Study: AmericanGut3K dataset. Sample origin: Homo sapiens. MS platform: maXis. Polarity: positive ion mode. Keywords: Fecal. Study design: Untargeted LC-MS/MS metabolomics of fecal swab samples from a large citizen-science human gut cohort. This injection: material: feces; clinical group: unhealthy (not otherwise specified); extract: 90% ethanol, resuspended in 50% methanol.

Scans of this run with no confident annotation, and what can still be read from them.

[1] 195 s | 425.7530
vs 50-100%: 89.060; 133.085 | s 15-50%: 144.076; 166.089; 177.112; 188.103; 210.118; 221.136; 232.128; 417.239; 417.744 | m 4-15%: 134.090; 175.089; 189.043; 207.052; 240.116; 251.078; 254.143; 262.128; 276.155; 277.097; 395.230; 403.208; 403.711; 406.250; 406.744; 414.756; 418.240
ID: Low-mass fragments fit 144.076 C5H10N3O2+, 133.085 C6H13O3+, 89.060 C4H9O2+. Commonly read as 133.085 (polyethylene glycol unit), 89.060 (polyethylene glycol unit), though other structures fit. No formula scored well. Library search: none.

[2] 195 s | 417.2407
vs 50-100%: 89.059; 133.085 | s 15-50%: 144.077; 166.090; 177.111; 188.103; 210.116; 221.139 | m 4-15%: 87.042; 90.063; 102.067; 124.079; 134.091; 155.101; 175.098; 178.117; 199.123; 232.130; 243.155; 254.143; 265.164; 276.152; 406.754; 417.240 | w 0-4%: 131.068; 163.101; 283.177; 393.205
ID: Low-mass fragments fit 133.085 C6H13O3+, 89.059 C4H9O2+. Commonly read as 133.085 (polyethylene glycol unit), 89.059 (polyethylene glycol unit), though other structures fit. No formula scored well. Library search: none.

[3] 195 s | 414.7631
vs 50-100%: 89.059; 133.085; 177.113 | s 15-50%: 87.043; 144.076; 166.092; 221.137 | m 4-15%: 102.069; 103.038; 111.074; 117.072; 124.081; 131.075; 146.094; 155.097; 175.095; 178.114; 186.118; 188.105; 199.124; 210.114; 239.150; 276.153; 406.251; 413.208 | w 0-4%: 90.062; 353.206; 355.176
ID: Low-mass fragments fit 144.076 C5H10N3O2+, 133.085 C6H13O3+, 103.038 C4H7O3+, 89.059 C4H9O2+. Commonly read as 133.085 (polyethylene glycol unit), 89.059 (polyethylene glycol unit), though other structures fit. No formula scored well. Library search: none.

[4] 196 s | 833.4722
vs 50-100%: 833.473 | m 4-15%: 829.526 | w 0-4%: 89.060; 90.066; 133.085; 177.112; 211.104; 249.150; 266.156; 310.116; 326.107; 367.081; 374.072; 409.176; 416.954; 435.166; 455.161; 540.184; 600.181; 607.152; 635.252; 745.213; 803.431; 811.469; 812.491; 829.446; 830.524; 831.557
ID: Ion formula probably C36H74NaO19+. This ion alone may not settle the call.

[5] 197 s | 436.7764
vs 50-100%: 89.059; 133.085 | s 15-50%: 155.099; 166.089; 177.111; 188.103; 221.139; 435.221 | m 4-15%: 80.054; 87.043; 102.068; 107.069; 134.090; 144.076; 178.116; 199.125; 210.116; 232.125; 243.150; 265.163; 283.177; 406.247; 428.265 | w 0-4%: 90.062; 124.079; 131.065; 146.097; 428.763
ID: Low-mass fragments fit 144.076 C5H10N3O2+, 133.085 C6H13O3+, 89.059 C4H9O2+, 87.043 C4H7O2+. Commonly read as 133.085 (polyethylene glycol unit), 89.059 (polyethylene glycol unit), though other structures fit. No formula scored well. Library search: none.

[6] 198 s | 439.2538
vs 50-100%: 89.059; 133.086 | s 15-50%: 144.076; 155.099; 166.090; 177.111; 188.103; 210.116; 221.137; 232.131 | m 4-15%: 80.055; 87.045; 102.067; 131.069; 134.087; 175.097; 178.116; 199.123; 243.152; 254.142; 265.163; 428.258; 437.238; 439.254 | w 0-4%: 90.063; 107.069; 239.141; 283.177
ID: Ion formula probably C20H39O10+. This ion alone may not settle the call.

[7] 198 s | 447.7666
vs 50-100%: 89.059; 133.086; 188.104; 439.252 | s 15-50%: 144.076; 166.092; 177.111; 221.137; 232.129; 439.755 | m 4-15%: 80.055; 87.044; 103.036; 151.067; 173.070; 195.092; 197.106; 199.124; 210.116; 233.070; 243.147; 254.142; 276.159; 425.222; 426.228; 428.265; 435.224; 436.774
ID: Low-mass fragments fit 133.086 C6H13O3+, 89.059 C4H9O2+, 87.044 C4H7O2+. Commonly read as 133.086 (polyethylene glycol unit), 89.059 (polyethylene glycol unit), though other structures fit. No formula scored well. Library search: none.

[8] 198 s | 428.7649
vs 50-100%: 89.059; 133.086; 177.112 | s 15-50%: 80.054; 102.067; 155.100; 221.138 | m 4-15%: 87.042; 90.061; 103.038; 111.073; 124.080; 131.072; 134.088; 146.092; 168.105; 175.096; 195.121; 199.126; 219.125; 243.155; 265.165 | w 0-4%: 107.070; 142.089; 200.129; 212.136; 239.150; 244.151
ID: Low-mass fragments fit 146.092 C5H12N3O2+, 133.086 C6H13O3+, 89.059 C4H9O2+. Commonly read as 133.086 (polyethylene glycol unit), 89.059 (polyethylene glycol unit), though other structures fit. No formula scored well. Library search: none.

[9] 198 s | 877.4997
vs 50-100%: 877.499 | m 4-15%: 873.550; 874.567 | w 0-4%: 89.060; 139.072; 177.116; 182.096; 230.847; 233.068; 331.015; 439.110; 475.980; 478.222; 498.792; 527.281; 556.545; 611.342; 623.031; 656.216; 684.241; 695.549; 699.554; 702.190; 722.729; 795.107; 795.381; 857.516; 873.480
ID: Ion formula probably C38H78NaO20+. This ion alone may not settle the call.

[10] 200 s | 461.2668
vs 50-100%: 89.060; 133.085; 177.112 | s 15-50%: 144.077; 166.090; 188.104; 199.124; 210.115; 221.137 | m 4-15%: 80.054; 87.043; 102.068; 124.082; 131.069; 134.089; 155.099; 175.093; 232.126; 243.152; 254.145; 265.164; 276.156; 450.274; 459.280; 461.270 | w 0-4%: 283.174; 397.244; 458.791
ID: Low-mass fragments fit 144.077 C5H10N3O2+, 133.085 C6H13O3+, 89.060 C4H9O2+. Commonly read as 133.085 (polyethylene glycol unit), 89.060 (polyethylene glycol unit), though other structures fit. No formula scored well. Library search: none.

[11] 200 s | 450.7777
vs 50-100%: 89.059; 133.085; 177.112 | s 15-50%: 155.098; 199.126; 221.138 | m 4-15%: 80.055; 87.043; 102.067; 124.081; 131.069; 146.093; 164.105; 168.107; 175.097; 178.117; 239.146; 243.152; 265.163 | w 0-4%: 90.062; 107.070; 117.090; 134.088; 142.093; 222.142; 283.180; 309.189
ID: Low-mass fragments fit 89.059 C4H9O2+, 87.043 C4H7O2+. Commonly read as 89.059 (polyethylene glycol unit), though other structures fit. No formula scored well. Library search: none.

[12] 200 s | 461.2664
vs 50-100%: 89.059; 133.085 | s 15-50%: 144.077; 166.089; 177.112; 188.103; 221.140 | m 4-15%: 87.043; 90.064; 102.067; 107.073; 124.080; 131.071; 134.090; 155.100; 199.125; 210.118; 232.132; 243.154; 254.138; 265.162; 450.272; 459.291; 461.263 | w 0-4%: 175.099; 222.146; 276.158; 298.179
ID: Low-mass fragments fit 144.077 C5H10N3O2+, 133.085 C6H13O3+, 89.059 C4H9O2+. Commonly read as 133.085 (polyethylene glycol unit), 89.059 (polyethylene glycol unit), though other structures fit. No formula scored well. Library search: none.

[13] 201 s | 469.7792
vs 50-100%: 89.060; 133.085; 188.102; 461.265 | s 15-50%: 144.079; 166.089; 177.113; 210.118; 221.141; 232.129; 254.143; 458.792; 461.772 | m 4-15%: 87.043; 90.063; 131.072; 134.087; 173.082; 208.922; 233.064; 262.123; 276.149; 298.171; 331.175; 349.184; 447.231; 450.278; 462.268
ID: Low-mass fragments fit 173.082 C9H9N4+, 133.085 C6H13O3+, 89.060 C4H9O2+, 87.043 C4H7O2+. Commonly read as 133.085 (polyethylene glycol unit), 89.060 (polyethylene glycol unit), though other structures fit. No formula scored well. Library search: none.

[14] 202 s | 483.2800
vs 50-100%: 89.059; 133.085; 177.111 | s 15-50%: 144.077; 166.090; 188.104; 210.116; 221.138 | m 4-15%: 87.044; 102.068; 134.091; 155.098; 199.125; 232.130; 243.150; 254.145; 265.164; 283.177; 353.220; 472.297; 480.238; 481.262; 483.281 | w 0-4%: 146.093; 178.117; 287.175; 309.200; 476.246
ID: Ion formula probably C22H43O11+. This ion alone may not settle the call.

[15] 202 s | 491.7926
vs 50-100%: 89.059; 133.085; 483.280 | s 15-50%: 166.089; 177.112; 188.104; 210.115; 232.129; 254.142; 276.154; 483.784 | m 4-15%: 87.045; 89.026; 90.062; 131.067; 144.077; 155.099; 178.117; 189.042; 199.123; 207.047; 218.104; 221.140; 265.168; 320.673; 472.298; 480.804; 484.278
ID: Low-mass fragments fit 144.077 C5H10N3O2+, 133.085 C6H13O3+, 89.059 C4H9O2+. Commonly read as 133.085 (polyethylene glycol unit), 89.059 (polyethylene glycol unit), though other structures fit. No formula scored well. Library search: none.

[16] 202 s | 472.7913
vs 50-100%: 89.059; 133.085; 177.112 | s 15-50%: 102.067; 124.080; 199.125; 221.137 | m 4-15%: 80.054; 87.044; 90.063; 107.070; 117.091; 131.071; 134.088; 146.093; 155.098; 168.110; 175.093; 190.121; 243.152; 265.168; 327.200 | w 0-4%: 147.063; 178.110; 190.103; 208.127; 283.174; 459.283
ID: Low-mass fragments fit 107.070 C4H11O3+, 89.059 C4H9O2+, 87.044 C4H7O2+. Commonly read as 89.059 (polyethylene glycol unit), though other structures fit. No formula scored well. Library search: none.

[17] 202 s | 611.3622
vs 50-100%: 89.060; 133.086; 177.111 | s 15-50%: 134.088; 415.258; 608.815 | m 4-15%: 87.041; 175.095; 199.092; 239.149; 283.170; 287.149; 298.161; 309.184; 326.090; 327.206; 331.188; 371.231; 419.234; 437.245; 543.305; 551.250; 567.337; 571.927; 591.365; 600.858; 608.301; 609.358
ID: Low-mass fragments fit 89.060 C4H9O2+. Commonly read as 89.060 (polyethylene glycol unit), though other structures fit. No formula scored well. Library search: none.

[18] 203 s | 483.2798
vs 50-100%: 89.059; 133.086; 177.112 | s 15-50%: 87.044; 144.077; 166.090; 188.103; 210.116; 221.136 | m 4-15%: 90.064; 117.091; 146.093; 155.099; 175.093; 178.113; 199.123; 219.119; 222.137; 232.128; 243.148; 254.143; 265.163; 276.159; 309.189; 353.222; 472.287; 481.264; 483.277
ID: Ion formula probably C22H43O11+. This ion alone may not settle the call.

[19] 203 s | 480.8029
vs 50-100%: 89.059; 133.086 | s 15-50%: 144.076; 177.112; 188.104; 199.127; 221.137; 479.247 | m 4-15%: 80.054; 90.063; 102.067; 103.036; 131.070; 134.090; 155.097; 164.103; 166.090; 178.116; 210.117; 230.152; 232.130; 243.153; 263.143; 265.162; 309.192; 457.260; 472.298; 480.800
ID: Low-mass fragments fit 144.076 C5H10N3O2+, 133.086 C6H13O3+, 131.070 C6H11O3+, 89.059 C4H9O2+. Commonly read as 133.086 (polyethylene glycol unit), 89.059 (polyethylene glycol unit), though other structures fit. No formula scored well. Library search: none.
